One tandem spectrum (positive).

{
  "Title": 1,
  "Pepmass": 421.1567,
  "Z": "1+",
  "peak_list": [[170.0965, 0.06, "C12H12N+"], [171.1041, 1.00], [172.1086, 0.05], [186.0913, 0.18, "C12H12NO+"], [187.0991, 0.87], [202.0862, 0.11, "C12H12NO2+"], [250.0531, 0.11], [340.1567, 0.11], [342.1721, 0.15], [421.1579, 0.38, "C24H25N2O3S+ precursor"]]
}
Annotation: Ion C24H25N2O3S+, likely [M+H]+ of C24H24N2O3S; structure open. Class: Naphthalenes. Retention time: 31.6 min.

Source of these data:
Source given for the study: environmental samples
Study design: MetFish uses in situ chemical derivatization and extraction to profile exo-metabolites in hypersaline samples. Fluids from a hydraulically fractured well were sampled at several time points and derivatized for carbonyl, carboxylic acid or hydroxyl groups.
Method: carbonyl derivatization
Dataset: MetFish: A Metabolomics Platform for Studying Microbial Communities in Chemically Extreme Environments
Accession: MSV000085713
